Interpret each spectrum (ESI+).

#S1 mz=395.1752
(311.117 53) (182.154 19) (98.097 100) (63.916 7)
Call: Fragments with one fitting formula: 98.097 C6H12N+. Elutes at 10.2 min.

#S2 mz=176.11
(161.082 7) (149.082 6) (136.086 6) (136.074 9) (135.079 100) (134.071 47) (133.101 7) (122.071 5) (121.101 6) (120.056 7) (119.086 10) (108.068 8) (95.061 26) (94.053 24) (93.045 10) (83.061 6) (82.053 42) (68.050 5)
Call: Unknown. Elutes at 10.2 min.

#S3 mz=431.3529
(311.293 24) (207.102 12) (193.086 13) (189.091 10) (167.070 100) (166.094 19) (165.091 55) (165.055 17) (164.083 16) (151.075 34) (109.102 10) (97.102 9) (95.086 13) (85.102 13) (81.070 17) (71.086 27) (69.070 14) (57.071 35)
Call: Fragments with one fitting formula: 109.102 C8H13+, 97.102 C7H13+, 95.086 C7H11+, 85.102 C6H13+, 81.070 C6H9+, 71.086 C5H11+, 69.070 C5H9+, 57.071 C4H9+. Elutes at 10.3 min.

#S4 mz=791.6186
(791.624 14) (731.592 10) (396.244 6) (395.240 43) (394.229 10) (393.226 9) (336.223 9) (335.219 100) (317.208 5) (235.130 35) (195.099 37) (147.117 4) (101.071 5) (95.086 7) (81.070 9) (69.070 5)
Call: Fragments with one fitting formula: 101.071 C4H9N2O+, 95.086 C7H11+, 81.070 C6H9+, 69.070 C5H9+. Elutes at 10.2 min.

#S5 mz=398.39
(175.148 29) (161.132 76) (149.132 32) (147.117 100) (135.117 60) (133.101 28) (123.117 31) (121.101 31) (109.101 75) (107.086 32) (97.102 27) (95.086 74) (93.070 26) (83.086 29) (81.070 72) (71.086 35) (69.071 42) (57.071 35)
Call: Fragments with one fitting formula: 161.132 C12H17+, 149.132 C11H17+, 109.101 C8H13+, 107.086 C8H11+, 97.102 C7H13+, 95.086 C7H11+, 93.070 C7H9+, 83.086 C6H11+, 81.070 C6H9+, 71.086 C5H11+, 69.071 C5H9+, 57.071 C4H9+. Elutes at 10.3 min.

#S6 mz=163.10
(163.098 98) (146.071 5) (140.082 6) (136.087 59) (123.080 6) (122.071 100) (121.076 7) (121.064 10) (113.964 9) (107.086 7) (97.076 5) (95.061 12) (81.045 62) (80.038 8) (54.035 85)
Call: Fragments with one fitting formula: 107.086 C8H11+, 95.061 C5H7N2+, 81.045 C4H5N2+, 54.035 C3H4N+. Elutes at 10.2 min.

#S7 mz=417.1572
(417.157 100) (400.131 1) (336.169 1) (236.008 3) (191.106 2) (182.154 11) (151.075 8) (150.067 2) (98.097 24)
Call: Fragments with one fitting formula: 98.097 C6H12N+. Elutes at 10.3 min.

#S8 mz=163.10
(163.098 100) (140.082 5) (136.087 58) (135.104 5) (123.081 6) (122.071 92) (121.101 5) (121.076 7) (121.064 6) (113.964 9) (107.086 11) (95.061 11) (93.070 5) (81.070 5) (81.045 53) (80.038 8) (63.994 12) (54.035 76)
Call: Fragments with one fitting formula: 107.086 C8H11+, 95.061 C5H7N2+, 81.045 C4H5N2+, 54.035 C3H4N+. Elutes at 10.3 min.

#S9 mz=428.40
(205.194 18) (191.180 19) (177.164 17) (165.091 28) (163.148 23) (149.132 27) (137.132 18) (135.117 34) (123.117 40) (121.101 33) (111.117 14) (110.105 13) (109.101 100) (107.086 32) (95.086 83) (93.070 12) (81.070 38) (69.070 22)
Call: Fragments with one fitting formula: 163.148 C12H19+, 149.132 C11H17+, 137.132 C10H17+, 111.117 C8H15+, 109.101 C8H13+, 107.086 C8H11+, 95.086 C7H11+, 93.070 C7H9+, 81.070 C6H9+, 69.070 C5H9+. Elutes at 10.3 min.

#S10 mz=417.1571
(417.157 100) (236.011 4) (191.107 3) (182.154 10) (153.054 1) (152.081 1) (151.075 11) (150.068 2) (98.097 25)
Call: Fragments with one fitting formula: 98.097 C6H12N+. Elutes at 10.2 min.

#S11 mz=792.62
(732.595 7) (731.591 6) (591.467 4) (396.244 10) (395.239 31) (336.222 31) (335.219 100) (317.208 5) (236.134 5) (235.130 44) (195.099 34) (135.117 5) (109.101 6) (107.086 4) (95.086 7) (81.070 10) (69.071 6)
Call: Fragments with one fitting formula: 109.101 C8H13+, 95.086 C7H11+, 81.070 C6H9+, 69.071 C5H9+. Elutes at 10.2 min.

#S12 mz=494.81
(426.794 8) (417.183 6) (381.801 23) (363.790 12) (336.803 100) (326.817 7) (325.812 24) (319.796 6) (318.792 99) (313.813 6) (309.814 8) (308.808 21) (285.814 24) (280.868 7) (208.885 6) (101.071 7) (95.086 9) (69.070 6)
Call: Likely inorganic or metal-containing ion. Estimated probability 0.80. Elutes at 10.2 min.

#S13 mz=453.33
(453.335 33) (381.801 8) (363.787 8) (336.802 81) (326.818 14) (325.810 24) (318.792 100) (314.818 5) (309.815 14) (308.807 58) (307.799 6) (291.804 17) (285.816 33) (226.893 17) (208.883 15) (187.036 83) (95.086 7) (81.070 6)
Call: Fragments with one fitting formula: 95.086 C7H11+, 81.070 C6H9+. Elutes at 10.3 min.

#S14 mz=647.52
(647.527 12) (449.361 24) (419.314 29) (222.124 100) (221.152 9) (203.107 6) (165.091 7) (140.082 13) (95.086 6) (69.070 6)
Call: Fragments with one fitting formula: 140.082 C6H10N3O+, 95.086 C7H11+, 69.070 C5H9+. Elutes at 10.2 min.

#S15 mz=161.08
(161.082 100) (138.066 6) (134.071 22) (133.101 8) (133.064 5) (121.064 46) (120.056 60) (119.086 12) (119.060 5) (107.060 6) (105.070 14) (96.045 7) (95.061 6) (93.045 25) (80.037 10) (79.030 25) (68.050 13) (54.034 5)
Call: Fragments with one fitting formula: 107.060 C6H7N2+, 96.045 C5H6NO+, 95.061 C5H7N2+, 93.045 C5H5N2+, 79.030 C4H3N2+, 68.050 C4H6N+, 54.034 C3H4N+. Elutes at 10.2 min.

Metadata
Sample origin: Euphorbiaceae
MS platform: Q-Exactive Plus
Preparation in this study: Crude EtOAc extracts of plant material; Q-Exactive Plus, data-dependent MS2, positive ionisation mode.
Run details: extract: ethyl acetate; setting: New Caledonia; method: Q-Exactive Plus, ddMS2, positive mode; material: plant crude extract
Title: New Caledonian Euphorbiaceae part1
Repository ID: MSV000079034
